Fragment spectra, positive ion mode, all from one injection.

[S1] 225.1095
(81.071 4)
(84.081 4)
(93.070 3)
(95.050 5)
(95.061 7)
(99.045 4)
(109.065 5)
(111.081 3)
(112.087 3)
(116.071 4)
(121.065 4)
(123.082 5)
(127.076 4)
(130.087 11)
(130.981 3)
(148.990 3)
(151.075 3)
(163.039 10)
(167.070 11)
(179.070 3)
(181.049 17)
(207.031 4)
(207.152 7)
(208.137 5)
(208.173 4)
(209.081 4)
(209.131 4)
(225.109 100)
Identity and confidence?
By mass alone: 127.076 C7H11O2+, 116.071 C5H10NO2+, 112.087 C5H10N3+, 111.081 C7H11O+, 99.045 C5H7O2+, 95.061 C5H7N2+. tR 0.7 min.

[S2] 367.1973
(116.071 8) "C5H10NO2+"
(127.087 100) "C6H11N2O+"
(128.090 7)
(155.081 86) "C7H11N2O2+"
(156.085 7)
(207.063 5)
(213.123 68) "C10H17N2O3+"
(214.127 9)
(252.134 24) "C12H18N3O3+"
(253.138 5)
(367.197 15) "precursor"
Annotation?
Tentatively NCC(=O)N1CCCC1C(=O)N1CCCC1C(=O)N1CCCC1C(=O)O or a related isomer (C17H26N4O5, [M+H]+). Class: Polypeptides. (p = 0.63). tR 0.7 min.
Chance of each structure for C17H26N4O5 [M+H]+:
  NCC(=O)N1CCCC1C(=O)N1CCCC1C(=O)N1CCCC1C(=O)O: 0.63
  something else: 0.37

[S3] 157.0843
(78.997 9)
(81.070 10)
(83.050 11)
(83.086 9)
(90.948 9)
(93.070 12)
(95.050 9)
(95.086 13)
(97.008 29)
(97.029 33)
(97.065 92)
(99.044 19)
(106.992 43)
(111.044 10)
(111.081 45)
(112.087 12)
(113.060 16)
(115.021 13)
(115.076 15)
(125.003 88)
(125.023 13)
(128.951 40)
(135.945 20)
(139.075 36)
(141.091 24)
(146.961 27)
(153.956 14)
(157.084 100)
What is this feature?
Best ion formula, uncertain: C6H14NaO3+. This spectrum alone may not be enough to confirm it. Some main peaks are unassigned, so the spectrum may be mixed. tR 0.6 min.

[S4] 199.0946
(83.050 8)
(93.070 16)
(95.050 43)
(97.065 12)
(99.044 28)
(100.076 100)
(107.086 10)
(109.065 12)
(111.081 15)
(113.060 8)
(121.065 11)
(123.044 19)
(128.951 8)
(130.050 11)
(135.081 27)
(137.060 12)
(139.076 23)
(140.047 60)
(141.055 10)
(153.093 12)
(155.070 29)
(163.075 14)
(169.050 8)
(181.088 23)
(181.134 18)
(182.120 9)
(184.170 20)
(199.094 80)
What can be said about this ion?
Best ion formula, uncertain: C8H16NaO4+. This ion alone may not settle the call. tR 0.6 min.

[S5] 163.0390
(79.055 3) "C6H7+ (loss of C3O3)"
(80.946 8)
(81.070 3)
(85.029 3)
(89.039 13) "C7H5+ (loss of C2H2O3)"
(105.034 9) "C7H5O+ (loss of C2H2O2)"
(107.049 6) "C7H7O+ (loss of C2O2)"
(116.966 20)
(117.034 19) "C8H5O+ (loss of CH2O2)"
(127.075 4)
(131.049 6)
(135.044 61) "C8H7O2+ (loss of CO)"
(135.080 3)
(136.048 5)
(139.982 50)
(140.982 4)
(141.979 3)
(145.028 41) "C9H5O2+ (loss of H2O)"
(146.032 5)
(146.060 19)
(146.096 3)
(163.039 100) "precursor"
Which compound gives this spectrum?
Likely formula C9H6O3 ([M+H]+, ion C9H7O3+). (p = 0.74). tR 0.6 min.
Chance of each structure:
  Caffeic acid, O=C(O)C=Cc1ccc(O)c(O)c1 as [M+H-H2O]+: 0.06
  3a,4-dihydroindene-1,2,3-trione, O=C1C(=O)C2=CC=CCC2C1=O as [M+H]+: 0.05
  2-hydroxycyclohepta[b]furan-8-one, O=c1ccccc2cc(O)oc12 as [M+H]+: 0.03
  something else: 0.86

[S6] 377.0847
(84.046 7)
(85.029 14) "C4H5O2+"
(86.098 5)
(95.051 6)
(118.088 5)
(123.044 14) "C7H7O2+"
(127.040 5)
(127.087 9)
(129.104 4)
(137.060 12) "C8H9O2+"
(140.047 42) "C7H8O3+•"
(155.070 61) "C8H11O3+"
(163.039 43) "C9H7O3+"
(164.044 4)
(180.089 5)
(181.052 9)
(185.021 23) "C9H6NaO3+"
(197.042 12) "C7H10NaO5+"
(199.060 100) "C9H11O5+"
(200.067 6)
(207.034 5)
(215.053 51) "C7H12NaO6+"
(359.073 12) "C16H16NaO8+ (loss of H2O)"
(377.084 94) "precursor"
Best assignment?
[M+Na]+ of C16H18O9; probably Chlorogenic Acid, O=C(C=Cc1ccc(O)c(O)c1)OC1CC(O)(C(=O)O)CC(O)C1O or a near isomer. (p = 0.83). tR 0.7 min.
Chance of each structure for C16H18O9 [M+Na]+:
  Chlorogenic Acid, O=C(C=Cc1ccc(O)c(O)c1)OC1CC(O)(C(=O)O)CC(O)C1O: 0.28
  Cryptochlorogenic acid, O=C(C=Cc1ccc(O)c(O)c1)OC1C(O)CC(O)(C(=O)O)CC1O: 0.08
  O=COC1(O)CC(O)C(OC(=O)C=Cc2ccc(O)c(O)c2)C(O)C1: 0.05
  1-Caffeoylquinic acid, O=C(C=Cc1ccc(O)c(O)c1)OC1(C(=O)O)CC(O)C(O)C(O)C1: 0.05
  O=C(C=Cc1ccc(O)c(O)c1)OC1CC(O)C(C(=O)O)C(O)C1O: 0.04
  something else: 0.50

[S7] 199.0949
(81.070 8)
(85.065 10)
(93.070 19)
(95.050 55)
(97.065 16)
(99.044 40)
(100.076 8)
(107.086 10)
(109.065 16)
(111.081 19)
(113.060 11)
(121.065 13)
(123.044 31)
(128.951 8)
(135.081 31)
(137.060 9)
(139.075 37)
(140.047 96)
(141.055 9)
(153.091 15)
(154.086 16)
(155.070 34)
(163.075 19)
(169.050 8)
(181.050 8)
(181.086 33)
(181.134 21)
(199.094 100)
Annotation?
Neutral losses: H2O to 181.086. By mass alone: 155.070 C8H11O3+, 141.055 C7H9O3+, 123.044 C7H7O2+, 121.065 C8H9O+, 113.060 C6H9O2+, 111.081 C7H11O+, 109.065 C7H9O+, 107.086 C8H11+, 99.044 C5H7O2+, 85.065 C5H9O+. tR 0.7 min.

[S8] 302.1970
(81.071 4) "C6H9+"
(84.081 5) "C5H10N+"
(85.065 4) "C5H9O+"
(86.097 8) "C5H12N+"
(102.092 57) "C5H12NO+"
(110.072 9)
(116.071 5) "C5H10NO2+"
(123.044 18) "C7H7O2+"
(123.117 18) "C9H15+"
(137.061 3)
(139.039 7) "C7H7O3+"
(145.050 9) "C6H9O4+"
(147.045 8) "C9H7O2+"
(151.039 43) "C8H7O3+"
(152.044 3)
(162.076 12) "C6H12NO4+"
(163.041 4)
(165.055 6) "C9H9O3+"
(181.049 4)
(187.144 15)
(193.052 5)
(200.106 4)
(202.107 45) "C9H16NO4+"
(203.056 7)
(203.111 4)
(215.140 4)
(284.190 5)
(302.196 100) "precursor"
Annotation?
Best ion formula, uncertain: C15H28NO5+. (p = 0.66). tR 0.6 min.
Chance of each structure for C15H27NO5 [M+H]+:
  CC1(C)CC(O)CC(C)(C)N1CCOC(=O)CCC(=O)O: 0.41
  CC1(C)CC(OC(=O)CCC(=O)O)CC(C)(C)N1CCO: 0.08
  something else: 0.51

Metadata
Organism or sample type: Homo sapiens
MS platform: Q Exactive
Study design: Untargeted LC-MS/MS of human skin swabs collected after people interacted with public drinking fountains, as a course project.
Run details: material: skin swab
Title: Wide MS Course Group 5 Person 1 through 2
